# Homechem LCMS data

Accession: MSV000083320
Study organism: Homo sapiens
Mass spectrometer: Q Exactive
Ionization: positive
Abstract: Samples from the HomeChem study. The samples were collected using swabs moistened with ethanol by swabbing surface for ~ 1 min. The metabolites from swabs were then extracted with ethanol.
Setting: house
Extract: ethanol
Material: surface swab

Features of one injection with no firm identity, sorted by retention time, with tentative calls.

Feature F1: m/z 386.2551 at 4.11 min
tall (>40%):
99.0442 [C5H7O2+]; 125.0963 [C8H13O+]; 333.2066 [C20H29O4+ loss of 2 H2O + NH3]; 351.2171 [C20H31O5+ loss of H2O + NH3]
medium (10-40%):
123.0804 [C8H11O+]; 147.1167 [C11H15+]; 149.0966 [C10H13O+]; 165.0912 [C10H13O2+]; 167.1071 [C10H15O2+]; 177.1271 [C12H17O+]; 183.1018 [C10H15O3+]; 189.1277 [C13H17O+]; 195.1018 [C11H15O3+]; 209.1174 [C12H17O3+]; 223.1330 [C13H19O3+]; 275.1635; 293.1752 [C17H25O4+ loss of C3H11NO2]; 315.1963 [C20H27O3+ loss of H9NO3]
-> Best ion formula, uncertain: C20H36NO6+.

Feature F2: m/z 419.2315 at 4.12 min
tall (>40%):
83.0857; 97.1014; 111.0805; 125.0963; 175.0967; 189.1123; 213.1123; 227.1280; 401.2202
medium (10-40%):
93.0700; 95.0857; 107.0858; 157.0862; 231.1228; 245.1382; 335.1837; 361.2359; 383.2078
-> Tentative formulas, best first: C19H36N2O6P+ 0.13. Neutral losses: H2O to 401.2202. Fragments with one fitting formula: 157.0862 C8H13O3+, 125.0963 C8H13O+, 111.0805 C7H11O+, 107.0858 C8H11+, 97.1014 C7H13+, 95.0857 C7H11+, 93.0700 C7H9+, 83.0857 C6H11+.

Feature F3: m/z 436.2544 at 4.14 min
tall (>40%):
83.0858 [C6H11+]; 125.0963 [C8H13O+]; 175.0969 [C8H15O4+]; 189.1122 [C9H17O4+]; 213.1125 [C11H17O4+]; 227.1282 [C12H19O4+]; 401.2177 [C20H33O8+ loss of H2O + NH3]; 418.2653
medium (10-40%):
97.1012 [C7H13+]; 107.0861 [C8H11+]; 111.0806 [C7H11O+]; 157.0864 [C8H13O3+]; 231.1229 [C11H19O5+]; 245.1386 [C12H21O5+]; 292.1962; 320.1545; 378.2350; 383.2071 [C20H31O7+ loss of 2 H2O + NH3]
-> Best ion formula, uncertain: C20H38NO9+.

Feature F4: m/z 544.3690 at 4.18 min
tall (>40%):
117.0548 [C5H9O3+]
medium (10-40%):
103.0392 [C4H7O3+]; 103.0754 [C5H11O2+]; 117.0912 [C6H13O2+]; 131.0704 [C6H11O3+]
short (<10%):
87.0444 [C4H7O2+]; 89.0600 [C4H9O2+]; 99.0442 [C5H7O2+]; 101.0598 [C5H9O2+]; 107.0859 [C8H11+]; 109.0651 [C7H9O+]; 119.0858 [C9H11+]; 125.0963 [C8H13O+]; 133.1012 [C10H13+]; 140.0679; 161.0812 [C7H13O4+]; 161.1177 [C8H17O3+]; 175.1331 [C9H19O3+]
-> C25H54NO11+; most likely C25H50O11 as [M+NH4]+. No structure assigned. This scan alone may not settle the call.

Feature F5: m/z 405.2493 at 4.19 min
tall (>40%):
97.1013 [C7H13+]; 125.0963 [C8H13O+]; 189.1124 [C9H17O4+]; 387.2390 [C20H35O7+ loss of H2O]
medium (10-40%):
79.0546 [C6H7+]; 81.0702 [C6H9+]; 83.0858 [C6H11+]; 107.0857 [C8H11+]; 135.0802 [C9H11O+]; 143.1071 [C8H15O2+]; 153.0914 [C9H13O2+]; 171.1024 [C9H15O3+]; 217.1434 [C11H21O4+]; 227.1279 [C12H19O4+]; 245.1394 [C12H21O5+]; 369.2297
short (<10%):
93.0700 [C7H9+]; 137.0599 [C8H9O2+]
-> Best ion formula, uncertain: C20H37O8+.

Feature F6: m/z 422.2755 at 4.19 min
tall (>40%):
93.0701 [C7H9+]; 97.1016 [C7H13+]; 125.0961 [C8H13O+]; 189.1123 [C9H17O4+]; 245.1385 [C12H21O5+]; 387.2399 [C20H35O7+ loss of H2O + NH3]
medium (10-40%):
79.0545 [C6H7+]; 81.0701 [C6H9+]; 83.0859 [C6H11+]; 95.0856 [C7H11+]; 109.0652 [C7H9O+]; 109.1015 [C8H13+]; 119.0859 [C9H11+]; 141.0910 [C8H13O2+]; 217.1441 [C11H21O4+]; 227.1274 [C12H19O4+]; 364.2194; 404.2483
-> C20H40NO8+; most likely C20H36O8 as [M+NH4]+. No structure assigned. This scan alone may not settle the call.

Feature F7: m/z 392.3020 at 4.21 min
tall (>40%):
93.0700 [C7H9+]; 95.0856 [C7H11+]; 107.0858 [C8H11+]; 109.1013 [C8H13+]; 123.0807 [C8H11O+]; 149.0237; 151.1117 [C10H15O+]; 199.1331 [C11H19O3+]; 239.1645
medium (10-40%):
79.0546 [C6H7+]; 81.0703 [C6H9+]; 83.0493 [C5H7O+]; 95.0494 [C6H7O+]; 99.0440 [C5H7O2+]; 105.0698 [C8H9+]; 119.0862 [C9H11+]; 159.1169 [C12H15+]; 173.1175 [C9H17O3+]
-> Best ion formula, uncertain: C20H42NO6+. Another ion of the same compound would help confirm this.

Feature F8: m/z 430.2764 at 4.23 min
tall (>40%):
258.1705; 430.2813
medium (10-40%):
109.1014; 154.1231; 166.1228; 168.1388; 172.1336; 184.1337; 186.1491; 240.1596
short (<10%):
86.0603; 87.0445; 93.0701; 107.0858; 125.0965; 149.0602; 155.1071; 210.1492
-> Fragments with one fitting formula: 172.1336 C9H18NO2+, 168.1388 C10H18NO+, 166.1228 C10H16NO+, 155.1071 C9H15O2+, 154.1231 C9H16NO+, 125.0965 C8H13O+, 109.1014 C8H13+, 107.0858 C8H11+, 93.0701 C7H9+, 87.0445 C4H7O2+, 86.0603 C4H8NO+.
